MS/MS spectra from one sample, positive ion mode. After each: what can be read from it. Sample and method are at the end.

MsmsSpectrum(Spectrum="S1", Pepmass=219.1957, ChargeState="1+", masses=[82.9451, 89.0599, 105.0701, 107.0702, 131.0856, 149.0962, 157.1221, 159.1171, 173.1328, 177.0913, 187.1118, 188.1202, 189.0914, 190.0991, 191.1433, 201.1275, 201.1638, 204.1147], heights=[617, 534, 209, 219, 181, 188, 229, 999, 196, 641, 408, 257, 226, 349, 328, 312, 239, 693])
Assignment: Tentative composition C12H27O3+. tR 571 s.

MsmsSpectrum(Spectrum="S2", Pepmass=307.1883, ChargeState="1+", masses=[81.0702, 83.0494, 89.0599, 90.9769, 95.0856, 107.0857, 109.1014, 121.1015, 133.0860, 133.1013, 147.1170, 167.0706, 175.1484, 247.2055, 249.1830, 289.1801, 289.2148, 307.1883], heights=[25, 29, 71, 36, 42, 27, 35, 32, 31, 19, 19, 39, 40, 43, 518, 51, 56, 999], assignment=["C6H9+", "C5H7O+", "", "", "C7H11+", "C8H11+", "C8H13+ (C8H15NaO4 lost)", "C9H13+ (C7H15NaO4 lost)", "", "", "", "C9H11O3+ (C7H17NaO lost)", "C13H19+ (C3H9NaO4 lost)", "", "C14H26NaO2+ (C2H2O2 lost)", "", "", "C16H28NaO4+ (precursor)"])
Assignment: Likely formula C16H28O4 ([M+Na]+, ion C16H28NaO4+). tR 575 s.

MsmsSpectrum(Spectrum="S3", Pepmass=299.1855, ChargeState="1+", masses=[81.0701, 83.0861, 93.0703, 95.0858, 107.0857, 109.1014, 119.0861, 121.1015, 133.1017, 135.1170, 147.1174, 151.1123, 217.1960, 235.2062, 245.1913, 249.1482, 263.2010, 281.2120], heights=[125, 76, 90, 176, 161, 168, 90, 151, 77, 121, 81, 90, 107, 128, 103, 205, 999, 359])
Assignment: The ion is C16H27O5+. Another ion of the same compound would help confirm this. tR 573 s.

MsmsSpectrum(Spectrum="S4", Pepmass=263.2219, ChargeState="1+", masses=[81.0701, 89.0599, 93.0701, 95.0856, 107.0707, 109.1012, 121.1015, 123.1164, 133.0862, 133.1011, 135.1167, 151.0968, 245.1543], heights=[23, 999, 25, 29, 59, 31, 22, 20, 150, 25, 25, 593, 24], assignment=["", "", "", "", "C4H11O3+ (C10H20O lost)", "", "", "", "", "", "", "C6H15O4+ (C8H16 lost)", ""])
Assignment: Likely 2-[2-(2-octoxyethoxy)ethoxy]ethanol, CCCCCCCCOCCOCCOCCO (C14H30O4, [M+H]+). Likely class: Organooxygen compounds. tR 569 s.
Structure candidates for C14H30O4 [M+H]+, most likely first: 2-[2-(2-octoxyethoxy)ethoxy]ethanol, CCCCCCCCOCCOCCOCCO (0.76); 2-[2-[2-(2-ethylhexoxy)ethoxy]ethoxy]ethanol, CCCCC(CC)COCCOCCOCCO (0.03); something else (0.21)

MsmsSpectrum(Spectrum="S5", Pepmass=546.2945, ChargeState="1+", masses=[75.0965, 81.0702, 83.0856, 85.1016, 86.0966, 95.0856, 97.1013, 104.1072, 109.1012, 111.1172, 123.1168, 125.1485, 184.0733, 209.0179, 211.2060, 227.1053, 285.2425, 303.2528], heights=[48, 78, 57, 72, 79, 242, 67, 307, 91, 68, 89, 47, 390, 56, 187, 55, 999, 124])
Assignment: Ranked ion formulas (unconfirmed): C23H48NO11S+ (86% of fragment height); C27H45KN3O6+ (93% of fragment height). Under C23H48NO11S+: peaks explained: 303.2528 C17H35O4+, 285.2425 C17H33O3+, 211.2060 C14H27O+, 123.1168 C9H15+, 111.1172 C8H15+, 109.1012 C8H13+, 97.1013 C7H13+, 95.0856 C7H11+, 85.1016 C6H13+, 83.0856 C6H11+, 81.0702 C6H9+. tR 571 s.

MsmsSpectrum(Spectrum="S6", Pepmass=269.1749, ChargeState="1+", masses=[81.0702, 83.0858, 93.0699, 95.0857, 107.0858, 109.1014, 121.1013, 123.1171, 135.1169, 163.1486, 165.1642, 184.0997, 185.1075, 209.0965, 209.1537, 251.1656, 251.2012, 269.1730], heights=[140, 137, 106, 261, 169, 370, 119, 192, 112, 137, 127, 999, 402, 244, 283, 133, 185, 280], assignment=["C6H9+ (C9H16O4 lost)", "C6H11+ (C9H14O4 lost)", "C7H9+ (C8H16O4 lost)", "C7H11+ (C8H14O4 lost)", "C8H11+ (C7H14O4 lost)", "C8H13+ (C7H12O4 lost)", "C9H13+ (C6H12O4 lost)", "C9H15+ (C6H10O4 lost)", "C10H15+ (C5H10O4 lost)", "C12H19+ (C3H6O4 lost)", "C12H21+ (C3H4O4 lost)", "", "", "", "C13H21O2+ (C2H4O2 lost)", "", "", "C15H25O4+ (precursor)"])
Assignment: The ion is C15H25O4+. tR 570 s.

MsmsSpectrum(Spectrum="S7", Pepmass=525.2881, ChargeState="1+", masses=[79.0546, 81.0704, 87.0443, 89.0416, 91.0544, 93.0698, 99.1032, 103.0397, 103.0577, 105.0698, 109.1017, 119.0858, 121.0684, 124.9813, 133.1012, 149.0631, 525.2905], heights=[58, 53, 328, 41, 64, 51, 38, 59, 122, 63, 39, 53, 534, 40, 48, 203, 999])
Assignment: Ranked ion formulas (unconfirmed): C28H45O7S+ (82% of fragment height). If right, neutral C28H44O7S, [M+H]+. Under C28H45O7S+: peaks explained: 149.0631 C6H13O2S+, 133.1012 C10H13+, 121.0684 C5H13OS+, 119.0858 C9H11+, 109.1017 C8H13+, 105.0698 C8H9+, 103.0577 C5H11S+, 103.0397 C4H7O3+, 93.0698 C7H9+, 91.0544 C7H7+, 89.0416 C4H9S+, 87.0443 C4H7O2+, 81.0704 C6H9+, 79.0546 C6H7+. tR 570 s.

MsmsSpectrum(Spectrum="S8", Pepmass=302.2692, ChargeState="1+", masses=[86.0602, 95.0857, 102.0551, 109.1013, 116.0708, 123.1167, 137.0966, 189.1638, 203.1800, 221.1900, 224.2369, 239.2010, 249.1853, 253.1798, 267.1960, 284.2587, 285.2062, 302.2693], heights=[20, 20, 176, 13, 459, 12, 12, 25, 17, 33, 22, 18, 133, 16, 39, 28, 55, 999], assignment=["C4H8NO+", "C7H11+", "C4H8NO2+", "", "C5H10NO2+ (C12H26O lost)", "", "", "C14H21+ (C3H15NO3 lost)", "", "C15H25O+ (C2H11NO2 lost)", "C15H30N+ (C2H6O3 lost)", "", "", "", "", "C17H34NO2+ (H2O lost)", "", "C17H36NO3+ (precursor)"])
Assignment: [M+H]+ of C17H35NO3; a weak lead is CCCCCCCCCCCCCNC(C(=O)O)C(C)O or something close to it. tR 571 s.
Structure candidates for C17H35NO3 [M+H]+, most likely first: CCCCCCCCCCCCCNC(C(=O)O)C(C)O (0.67); something else (0.33)

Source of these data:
Source given for the study: environmental samples
Mass spectrometer: Q Exactive
Study design: An inter-laboratory comparison of LC-MS/MS analysis of a surface dissolved organic matter (DOM) sample from a pier seawater collection, extracted by solid phase extraction. The runs compare different sample amounts or elution preparations of the same DOM extract.
Material: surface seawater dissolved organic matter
Setting: pier surface seawater
Extract: solid phase extraction (PPL)
Data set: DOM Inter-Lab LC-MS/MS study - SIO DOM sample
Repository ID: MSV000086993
